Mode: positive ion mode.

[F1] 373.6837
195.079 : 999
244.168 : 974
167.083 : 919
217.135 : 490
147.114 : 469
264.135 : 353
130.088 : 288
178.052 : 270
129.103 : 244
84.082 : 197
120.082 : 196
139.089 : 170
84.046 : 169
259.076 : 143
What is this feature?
Small ions: 139.089 C7H11N2O+, 84.082 C5H10N+, 84.046 C4H6NO+. Possible markers: 84.082 (lysine or pipecolate immonium), 84.046 (glutamate or glutamine fragment). tR 3.1 min.

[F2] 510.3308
213.125 : 999
199.146 : 260
171.150 : 257 "C9H19N2O+"
214.128 : 154
116.071 : 135 "C5H10NO2+"
451.216 : 110
197.130 : 103
267.113 : 72 "C16H15N2O2+"
229.156 : 67 "C11H21N2O3+"
169.135 : 53 "C9H17N2O+"
129.104 : 38
312.192 : 36
Which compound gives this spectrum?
Likely CC(C)C(N)C(=O)NC(C(=O)NC(C(=O)N1CCCC1C(=O)N1CCCC1C(=O)O)C(C)C)C(C)C or a close isomer (C25H43N5O6, [M+H]+). Likely class: Polypeptides. Estimated probability 0.75. tR 3.3 min.
Candidates for C25H43N5O6 [M+H]+, with the chance of each: CC(C)C(N)C(=O)NC(C(=O)NC(C(=O)N1CCCC1C(=O)N1CCCC1C(=O)O)C(C)C)C(C)C 0.75; other 0.25

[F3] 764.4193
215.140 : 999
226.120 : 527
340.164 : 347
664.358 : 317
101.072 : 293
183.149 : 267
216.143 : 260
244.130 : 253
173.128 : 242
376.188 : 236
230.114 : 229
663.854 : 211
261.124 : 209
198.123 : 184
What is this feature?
Small ions: 101.072 C4H9N2O+. tR 3.9 min.

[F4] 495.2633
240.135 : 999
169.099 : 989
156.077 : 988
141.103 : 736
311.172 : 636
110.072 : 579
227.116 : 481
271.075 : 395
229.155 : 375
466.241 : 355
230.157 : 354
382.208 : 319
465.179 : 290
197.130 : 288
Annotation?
Unassigned. tR 2.6 min.

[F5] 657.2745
657.273 : 999 "C29H46NaO15+ precursor"
281.099 : 452
381.155 : 427
437.189 : 344 "C15H33O14+"
385.146 : 270
467.186 : 235
468.199 : 234
295.116 : 229
438.194 : 212
386.155 : 188
554.224 : 150
299.113 : 145
209.082 : 144 "C11H13O4+"
553.223 : 144
What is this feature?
C29H46NaO15+; most likely C29H46O15 as [M+Na]+. No structure assigned. Likely class: Carboxylic acids and derivatives. This scan alone may not settle the call. Estimated probability 0.87. tR 6.0 min.
Candidates for C29H46O15 [M+Na]+, with the chance of each: COC(=O)CC(C)OC(=O)CC(C)OC(=O)CC(C)OC(=O)CC(C)OC(=O)CC(C)OC(=O)CC(C)OC(=O)CC(C)O (in silico) 0.15; other 0.85

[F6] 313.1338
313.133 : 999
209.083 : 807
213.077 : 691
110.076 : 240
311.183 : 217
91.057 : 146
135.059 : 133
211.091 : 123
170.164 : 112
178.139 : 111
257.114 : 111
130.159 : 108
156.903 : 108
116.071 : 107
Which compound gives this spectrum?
Small ions: 130.159 C8H20N+, 116.071 C5H10NO2+. tR 4.2 min.

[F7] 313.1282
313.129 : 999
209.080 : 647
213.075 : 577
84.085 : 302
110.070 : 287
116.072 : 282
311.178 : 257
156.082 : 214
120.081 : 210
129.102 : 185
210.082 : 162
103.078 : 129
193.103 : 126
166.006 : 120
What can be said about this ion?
Small ions: 116.072 C5H10NO2+. tR 4.2 min.

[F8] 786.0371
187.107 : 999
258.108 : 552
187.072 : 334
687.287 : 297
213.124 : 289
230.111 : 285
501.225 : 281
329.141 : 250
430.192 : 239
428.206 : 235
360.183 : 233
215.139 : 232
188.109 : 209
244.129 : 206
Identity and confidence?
No confident match or formula. tR 4.1 min.

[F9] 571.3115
230.115 : 999
215.141 : 497
243.135 : 229
428.215 : 156
213.089 : 148
231.118 : 131
217.131 : 107
245.130 : 94
216.144 : 93
226.120 : 88
329.185 : 77
120.083 : 77 "C8H10N+"
331.162 : 76
116.071 : 67 "C5H10NO2+"
Best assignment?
Tentative composition C25H43N6O9+. Estimated probability 0.57. tR 2.9 min.
Candidates for C25H42N6O9 [M+H]+, with the chance of each: CCC(C)C(NC(=O)C(N)CCC(=O)O)C(=O)NC(C(=O)N1CCCC1C(=O)NC(CC(N)=O)C(=O)O)C(C)C 0.29; other 0.71

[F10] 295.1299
120.081 : 999 "C8H10N+"
158.060 : 311 "C10H8NO+"
103.055 : 229 "C8H7+"
186.091 : 214 "C12H12NO+"
132.044 : 197 "C8H6NO+"
201.102 : 192 "C12H13N2O+"
121.086 : 173
130.066 : 142 "C9H8N+"
84.044 : 139 "C4H6NO+"
136.078 : 133
110.070 : 125
107.048 : 107 "C7H7O+"
232.097 : 96 "C13H14NO3+"
95.059 : 92 "C5H7N2+"
Identity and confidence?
Tentatively Glutamylphenylalanine, NC(CCC(=O)NC(Cc1ccccc1)C(=O)O)C(=O)O (C14H18N2O5, [M+H]+). Likely class: Carboxylic acids and derivatives. Estimated probability 0.64. tR 2.5 min.
Candidates for C14H18N2O5 [M+H]+, with the chance of each: Glutamylphenylalanine, NC(CCC(=O)NC(Cc1ccccc1)C(=O)O)C(=O)O 0.64; other 0.36

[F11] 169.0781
169.078 : 999 "C11H9N2+ precursor"
115.055 : 300 "C9H7+"
142.066 : 156 "C10H8N+"
141.060 : 60
116.056 : 46
140.051 : 43 "C10H6N+"
167.062 : 42
84.959 : 23
144.008 : 17
92.057 : 15
102.046 : 13
130.982 : 12
115.962 : 11
137.103 : 11
Identity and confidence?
C11H9N2+; most likely C11H8N2 as [M+H]+. No structure assigned. This scan alone may not settle the call. Estimated probability 0.88. tR 3.1 min.
Candidates for C11H8N2 [M+H]+, with the chance of each: Carboline, c1ccc2c(c1)[nH]c1ncccc12 0.11; Norharman, c1ccc2c(c1)[nH]c1cnccc12 0.07; other 0.82

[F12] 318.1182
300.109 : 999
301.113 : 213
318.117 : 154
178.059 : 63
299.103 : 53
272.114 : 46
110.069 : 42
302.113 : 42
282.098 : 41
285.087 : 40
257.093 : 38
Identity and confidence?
Precursor loses H2O to 300.109. tR 4.2 min.

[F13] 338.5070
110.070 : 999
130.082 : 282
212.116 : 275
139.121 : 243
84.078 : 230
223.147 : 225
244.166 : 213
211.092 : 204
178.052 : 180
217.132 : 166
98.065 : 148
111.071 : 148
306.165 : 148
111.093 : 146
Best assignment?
Small ions: 111.093 C6H11N2+. tR 4.3 min.

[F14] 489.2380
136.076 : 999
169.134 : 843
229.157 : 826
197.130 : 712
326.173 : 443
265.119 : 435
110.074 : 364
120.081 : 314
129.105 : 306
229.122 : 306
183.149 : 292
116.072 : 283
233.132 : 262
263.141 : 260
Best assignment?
Small ions: 116.072 C5H10NO2+. tR 3.7 min.

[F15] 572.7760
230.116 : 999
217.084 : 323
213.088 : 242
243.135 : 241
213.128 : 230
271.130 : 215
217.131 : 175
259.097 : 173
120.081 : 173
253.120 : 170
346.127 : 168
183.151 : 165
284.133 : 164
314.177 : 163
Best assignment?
Unknown. tR 3.8 min.

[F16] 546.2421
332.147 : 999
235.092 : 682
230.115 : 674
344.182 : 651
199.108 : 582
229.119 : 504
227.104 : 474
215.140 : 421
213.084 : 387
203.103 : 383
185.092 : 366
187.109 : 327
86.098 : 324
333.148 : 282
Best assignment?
Small ions: 86.098 C5H12N+. Possible markers: 86.098 (leucine or isoleucine immonium). tR 2.5 min.

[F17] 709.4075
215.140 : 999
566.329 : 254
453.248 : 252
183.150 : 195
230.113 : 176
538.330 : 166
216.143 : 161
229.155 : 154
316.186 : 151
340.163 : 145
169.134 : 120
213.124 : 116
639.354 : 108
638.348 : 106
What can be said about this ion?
Unknown. tR 3.8 min.

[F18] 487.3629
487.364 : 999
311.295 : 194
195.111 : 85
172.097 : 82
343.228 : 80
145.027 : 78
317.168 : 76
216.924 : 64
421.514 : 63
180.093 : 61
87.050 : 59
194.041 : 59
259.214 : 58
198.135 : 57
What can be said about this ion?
No confident match or formula. tR 7.8 min.

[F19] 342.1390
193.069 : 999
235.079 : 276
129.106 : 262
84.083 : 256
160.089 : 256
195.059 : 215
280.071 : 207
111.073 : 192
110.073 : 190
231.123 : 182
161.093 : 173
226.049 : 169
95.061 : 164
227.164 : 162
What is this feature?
Unknown. tR 4.2 min.

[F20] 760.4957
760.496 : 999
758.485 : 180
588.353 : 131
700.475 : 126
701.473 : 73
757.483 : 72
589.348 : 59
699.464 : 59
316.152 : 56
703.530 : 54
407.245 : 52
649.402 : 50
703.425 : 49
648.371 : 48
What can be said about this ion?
Precursor loses C2H4O2 to 700.475. tR 9.3 min.

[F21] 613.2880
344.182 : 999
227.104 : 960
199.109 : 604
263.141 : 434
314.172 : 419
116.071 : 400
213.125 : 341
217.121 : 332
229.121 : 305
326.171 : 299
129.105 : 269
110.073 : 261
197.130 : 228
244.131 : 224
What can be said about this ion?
Small ions: 116.071 C5H10NO2+. tR 3.0 min.

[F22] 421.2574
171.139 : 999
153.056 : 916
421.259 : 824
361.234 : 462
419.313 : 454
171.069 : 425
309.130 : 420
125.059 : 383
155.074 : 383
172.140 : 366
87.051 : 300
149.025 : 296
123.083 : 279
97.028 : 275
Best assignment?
Precursor loses C2H4O2 to 361.234. tR 8.4 min.

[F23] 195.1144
149.108 : 999 "C9H13N2+"
123.092 : 605 "C7H11N2+"
122.084 : 305
121.078 : 261 "C7H9N2+"
135.093 : 244 "C8H11N2+"
150.112 : 167
193.106 : 167
107.062 : 137 "C6H7N2+"
136.102 : 133
98.061 : 108 "C5H8NO+"
113.071 : 106 "C5H9N2O+"
139.088 : 99 "C7H11N2O+"
154.075 : 95
130.068 : 91
What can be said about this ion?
C10H15N2O2+; most likely C10H14N2O2 as [M+H]+. No structure assigned. Estimated probability 0.79. tR 3.1 min.

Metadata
Source given for the study: environmental samples
Instrument: maXis
Preparation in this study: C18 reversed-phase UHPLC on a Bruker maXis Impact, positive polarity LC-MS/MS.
Material: bacterial isolate
Setting: cave
Project: Cave Bacteria Metabolic Profiling
Accession: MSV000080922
